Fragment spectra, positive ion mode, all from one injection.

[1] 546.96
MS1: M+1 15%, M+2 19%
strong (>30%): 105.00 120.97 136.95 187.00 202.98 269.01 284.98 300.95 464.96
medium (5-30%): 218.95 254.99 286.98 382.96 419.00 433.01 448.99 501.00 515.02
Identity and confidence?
Likely inorganic or metal-containing ion. This scan alone may not settle the call. Observed at 18.0 min. CE 20.

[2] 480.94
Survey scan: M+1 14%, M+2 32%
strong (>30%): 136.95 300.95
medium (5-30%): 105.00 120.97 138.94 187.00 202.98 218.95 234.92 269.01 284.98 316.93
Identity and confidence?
Likely inorganic or metal-containing ion. This scan alone may not settle the call. Observed at 18.2 min. CE 20.

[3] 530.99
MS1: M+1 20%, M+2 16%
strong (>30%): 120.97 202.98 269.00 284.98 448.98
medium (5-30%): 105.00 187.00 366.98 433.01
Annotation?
Likely inorganic or metal-containing ion. This scan alone may not settle the call. Observed at 17.9 min. CE 20.

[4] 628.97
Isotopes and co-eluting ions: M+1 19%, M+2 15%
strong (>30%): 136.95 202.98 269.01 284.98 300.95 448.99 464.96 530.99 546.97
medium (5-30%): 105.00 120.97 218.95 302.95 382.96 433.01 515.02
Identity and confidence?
Likely inorganic or metal-containing ion. This scan alone may not settle the call. Observed at 18.0 min. CE 20.

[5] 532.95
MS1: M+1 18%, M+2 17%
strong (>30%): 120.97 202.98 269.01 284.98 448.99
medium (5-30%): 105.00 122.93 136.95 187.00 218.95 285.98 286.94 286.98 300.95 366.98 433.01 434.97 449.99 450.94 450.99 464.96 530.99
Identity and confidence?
Likely inorganic or metal-containing ion. This scan alone may not settle the call. Observed at 18.2 min. CE 20.

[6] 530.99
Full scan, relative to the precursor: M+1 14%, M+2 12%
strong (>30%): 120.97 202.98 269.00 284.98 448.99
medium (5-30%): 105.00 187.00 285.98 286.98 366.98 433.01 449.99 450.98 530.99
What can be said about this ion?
Likely inorganic or metal-containing ion. This scan alone may not settle the call. Observed at 17.9 min. CE 20.

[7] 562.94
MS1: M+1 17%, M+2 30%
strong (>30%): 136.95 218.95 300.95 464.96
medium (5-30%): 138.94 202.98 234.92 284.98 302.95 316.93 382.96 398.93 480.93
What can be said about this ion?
Likely inorganic or metal-containing ion. This scan alone may not settle the call. Observed at 18.3 min. CE 20.

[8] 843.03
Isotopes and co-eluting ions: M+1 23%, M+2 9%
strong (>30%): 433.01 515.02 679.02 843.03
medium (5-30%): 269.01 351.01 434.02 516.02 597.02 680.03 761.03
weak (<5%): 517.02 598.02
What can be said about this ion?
Reads as salt cluster ion (C20H30O20Na11+). This scan alone may not settle the call. Observed at 17.2 min. CE 20.

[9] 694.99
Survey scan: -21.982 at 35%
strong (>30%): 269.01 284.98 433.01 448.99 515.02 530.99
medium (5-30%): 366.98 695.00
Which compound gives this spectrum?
Reads as salt cluster ion (C14H24O18PNa8+). This scan alone may not settle the call. Observed at 17.9 min. CE 20.

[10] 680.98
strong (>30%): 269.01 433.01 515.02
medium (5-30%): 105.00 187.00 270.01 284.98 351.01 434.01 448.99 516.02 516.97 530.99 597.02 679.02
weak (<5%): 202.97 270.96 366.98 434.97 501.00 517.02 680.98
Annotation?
Reads as salt cluster ion (C13H22O18PNa8+). This scan alone may not settle the call. Observed at 18.0 min. CE 20.

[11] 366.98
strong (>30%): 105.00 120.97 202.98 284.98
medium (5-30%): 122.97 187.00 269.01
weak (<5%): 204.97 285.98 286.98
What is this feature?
Likely inorganic or metal-containing ion. This scan alone may not settle the call. Observed at 17.9 min. CE 20.

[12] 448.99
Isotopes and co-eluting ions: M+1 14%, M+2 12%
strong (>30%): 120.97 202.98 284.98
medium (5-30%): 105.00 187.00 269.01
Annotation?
Likely inorganic or metal-containing ion. This scan alone may not settle the call. Observed at 17.9 min. CE 20.

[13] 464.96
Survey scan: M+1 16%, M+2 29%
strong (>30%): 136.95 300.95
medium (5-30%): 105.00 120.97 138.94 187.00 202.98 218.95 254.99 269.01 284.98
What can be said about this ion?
Likely inorganic or metal-containing ion. This scan alone may not settle the call. Observed at 18.0 min. CE 20.

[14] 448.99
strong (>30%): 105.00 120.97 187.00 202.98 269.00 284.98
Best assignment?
Likely inorganic or metal-containing ion. This scan alone may not settle the call. Observed at 17.8 min. CE 20.

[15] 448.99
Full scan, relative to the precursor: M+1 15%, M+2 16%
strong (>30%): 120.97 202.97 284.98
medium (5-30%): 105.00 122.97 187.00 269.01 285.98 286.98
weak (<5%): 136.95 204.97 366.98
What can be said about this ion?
Likely inorganic or metal-containing ion. This scan alone may not settle the call. Observed at 17.9 min. CE 20.

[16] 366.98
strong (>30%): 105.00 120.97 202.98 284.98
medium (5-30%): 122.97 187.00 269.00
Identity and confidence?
Likely inorganic or metal-containing ion. This scan alone may not settle the call. Observed at 17.9 min. CE 20.

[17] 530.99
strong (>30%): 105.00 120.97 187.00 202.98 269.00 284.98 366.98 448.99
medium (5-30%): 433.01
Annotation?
Likely inorganic or metal-containing ion. This scan alone may not settle the call. Observed at 17.8 min. CE 20.

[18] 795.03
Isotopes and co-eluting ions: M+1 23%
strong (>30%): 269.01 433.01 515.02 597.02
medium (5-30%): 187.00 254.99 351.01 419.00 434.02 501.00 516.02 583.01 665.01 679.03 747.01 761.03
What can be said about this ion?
Likely multiply charged ion. This ion alone may not settle the call. Observed at 17.4 min. CE 20.

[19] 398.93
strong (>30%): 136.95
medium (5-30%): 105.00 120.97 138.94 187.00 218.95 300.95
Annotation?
Likely inorganic or metal-containing ion. This scan alone may not settle the call. Observed at 18.2 min. CE 20.

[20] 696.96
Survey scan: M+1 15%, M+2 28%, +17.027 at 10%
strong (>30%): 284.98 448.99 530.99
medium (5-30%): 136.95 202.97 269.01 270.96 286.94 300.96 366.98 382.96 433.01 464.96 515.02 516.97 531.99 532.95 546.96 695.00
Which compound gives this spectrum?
Likely inorganic or metal-containing ion. This scan alone may not settle the call. Observed at 18.2 min. CE 20.

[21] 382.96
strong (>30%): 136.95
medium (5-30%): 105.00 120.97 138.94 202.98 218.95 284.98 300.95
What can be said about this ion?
Likely inorganic or metal-containing ion. This scan alone may not settle the call. Observed at 18.1 min. CE 20.

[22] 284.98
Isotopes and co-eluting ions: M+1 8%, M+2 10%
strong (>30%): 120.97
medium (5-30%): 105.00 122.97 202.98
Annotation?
Likely inorganic or metal-containing ion. This scan alone may not settle the call. Observed at 17.9 min. CE 20.

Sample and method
Organism: Homo sapiens
Acquired on: Bruker Impact II QqTOF
Sample: clinical group: compensated NAFLD-related cirrhosis; material: serum; method: HILIC; SeQuant ZIC-pHILIC Column; Bruker Impact II QqTOF; chromatography: HILIC; SeQuant ZIC-pHILIC Column
Dataset: Cirrhosis-related metabolomics study
Repository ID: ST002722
